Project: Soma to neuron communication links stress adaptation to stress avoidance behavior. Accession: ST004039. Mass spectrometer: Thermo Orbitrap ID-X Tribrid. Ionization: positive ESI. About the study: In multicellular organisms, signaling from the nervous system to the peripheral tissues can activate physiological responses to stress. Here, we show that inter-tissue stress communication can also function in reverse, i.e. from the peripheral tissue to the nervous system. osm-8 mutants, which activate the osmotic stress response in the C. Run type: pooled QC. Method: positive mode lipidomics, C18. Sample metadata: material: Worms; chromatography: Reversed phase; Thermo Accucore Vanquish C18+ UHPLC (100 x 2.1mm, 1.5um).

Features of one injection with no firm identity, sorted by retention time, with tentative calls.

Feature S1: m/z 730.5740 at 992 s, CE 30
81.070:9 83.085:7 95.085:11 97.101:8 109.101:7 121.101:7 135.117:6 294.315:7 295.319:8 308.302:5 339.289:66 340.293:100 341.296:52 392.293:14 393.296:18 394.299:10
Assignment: The ion is C41H81NO7P+. Likely class: Glycerophospholipids. Estimated probability 0.99.

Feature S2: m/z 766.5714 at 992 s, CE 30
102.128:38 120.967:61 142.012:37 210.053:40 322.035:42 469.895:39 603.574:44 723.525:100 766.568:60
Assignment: Ion formula probably C42H82NNaO7P+. A better scan would help confirm this.

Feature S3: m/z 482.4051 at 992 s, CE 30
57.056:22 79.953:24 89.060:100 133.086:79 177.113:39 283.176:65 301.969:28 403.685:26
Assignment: Likely formula C25H52O7 ([M+NH4]+, ion C25H56NO7+). Likely class: Organooxygen compounds. A better scan would help confirm this. Estimated probability 0.92.
Chance of each structure for C25H52O7 [M+NH4]+: CCCCCCCCCCCCCOCCOCCOCCOCCOCCOCCO (30%) | CCCCCCCCCCCC(C)OCCOCCOCCOCCOCCOCCO (in silico) (4%) | CC(C)CCCCCCCCCCOCCOCCOCCOCCOCCOCCO (3%) | something else (63%)

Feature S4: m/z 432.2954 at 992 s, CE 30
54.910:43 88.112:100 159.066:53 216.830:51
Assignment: Ion formula probably C22H42NO7+. A better scan would help confirm this. Estimated probability 0.71. The spectrum may be mixed.

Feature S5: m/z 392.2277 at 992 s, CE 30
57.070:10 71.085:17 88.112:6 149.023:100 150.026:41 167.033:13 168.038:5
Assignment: Ion formula probably C18H34NO8+. This spectrum alone may not be enough to confirm it. Estimated probability 0.73. The spectrum may be mixed.

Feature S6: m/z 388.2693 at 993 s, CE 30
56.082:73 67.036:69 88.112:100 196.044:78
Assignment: Ion formula probably C20H38NO6+. Another ion of the same compound would help confirm this. Much of the strong signal is not assigned to this ion. The spectrum may be mixed.

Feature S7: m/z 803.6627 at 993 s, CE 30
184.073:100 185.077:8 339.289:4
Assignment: Ion formula probably C45H92N2O7P+. Estimated probability 0.72. The spectrum may be mixed.

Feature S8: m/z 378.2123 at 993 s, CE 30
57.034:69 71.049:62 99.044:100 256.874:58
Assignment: Ion formula probably C17H32NO8+. Estimated probability 0.61.
Chance of each structure for C17H28O8 [M+NH4]+: C(OCC(COCC1CO1)(COCC1CO1)COCC1CO1)C1CO1 (18%) | CC(=O)CCC(=O)OCCCCOC(=O)CCC1(C)OCC(CO)O1 (5%) | something else (77%)

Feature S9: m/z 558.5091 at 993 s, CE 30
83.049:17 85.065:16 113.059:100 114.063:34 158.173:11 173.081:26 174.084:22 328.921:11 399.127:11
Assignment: Ion formula probably C33H68NO5+. A better scan would help confirm this. Estimated probability 0.70.

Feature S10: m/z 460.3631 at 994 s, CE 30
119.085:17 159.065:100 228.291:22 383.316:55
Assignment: Ion formula probably C25H50NO6+.

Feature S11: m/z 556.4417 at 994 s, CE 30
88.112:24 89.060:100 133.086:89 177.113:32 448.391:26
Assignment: By mass alone: 133.086 C6H13O3+, 89.060 C4H9O2+, 88.112 C5H14N+.

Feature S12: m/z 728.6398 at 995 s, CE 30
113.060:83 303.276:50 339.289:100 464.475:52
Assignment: Ion formula probably C43H86NO7+. A better scan would help confirm this. Estimated probability 0.79.

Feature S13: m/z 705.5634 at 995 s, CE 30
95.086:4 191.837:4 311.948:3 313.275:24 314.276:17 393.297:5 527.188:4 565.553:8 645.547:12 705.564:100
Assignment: Ion formula probably C39H79NO7P+. The selected precursor is its M+1 isotope peak.

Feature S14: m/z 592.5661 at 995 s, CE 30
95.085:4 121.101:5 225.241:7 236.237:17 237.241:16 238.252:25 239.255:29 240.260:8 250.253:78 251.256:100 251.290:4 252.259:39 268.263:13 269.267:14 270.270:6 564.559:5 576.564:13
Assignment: The ion is C38H74NO3+. Much of the strong signal is not assigned to this ion.

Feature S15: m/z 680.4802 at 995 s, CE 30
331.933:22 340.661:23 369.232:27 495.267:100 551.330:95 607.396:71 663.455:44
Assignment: The ion is C42H67NO4P+.

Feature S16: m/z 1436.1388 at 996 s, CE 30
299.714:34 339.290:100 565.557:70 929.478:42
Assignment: Ion formula probably C80H161N2O14P2+. Another ion of the same compound would help confirm this. Much of the strong signal is not assigned to this ion.

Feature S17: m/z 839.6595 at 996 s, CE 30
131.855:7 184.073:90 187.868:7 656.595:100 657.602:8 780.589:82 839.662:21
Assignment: Probably SM 41:1;O3, C46H93N2O7P, as [M+Na]+. Estimated probability 0.76.

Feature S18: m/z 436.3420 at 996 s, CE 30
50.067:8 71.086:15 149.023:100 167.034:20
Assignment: Likely formula C26H42O4 ([M+NH4]+, ion C26H46NO4+). Likely class: Benzene and substituted derivatives. Estimated probability 0.93.
Chance of each structure for C26H42O4 [M+NH4]+: Dinonyl phthalate, CCCCCCCCCOC(=O)c1ccccc1C(=O)OCCCCCCCCC (11%) | Octyl decyl phthalate, CCCCCCCCCCOC(=O)c1ccccc1C(=O)OCCCCCCCC (5%) | 1-O-heptyl 2-O-undecyl benzene-1,2-dicarboxylate, CCCCCCCCCCCOC(=O)c1ccccc1C(=O)OCCCCCCC (4%) | bis(2-ethylheptyl) benzene-1,2-dicarboxylate, CCCCCC(CC)COC(=O)c1ccccc1C(=O)OCC(CC)CCCCC (3%) | something else (77%)

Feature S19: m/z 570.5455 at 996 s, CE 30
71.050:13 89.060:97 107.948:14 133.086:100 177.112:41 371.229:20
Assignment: Ion formula probably C35H72NO4+. A better scan would help confirm this. Estimated probability 0.77.
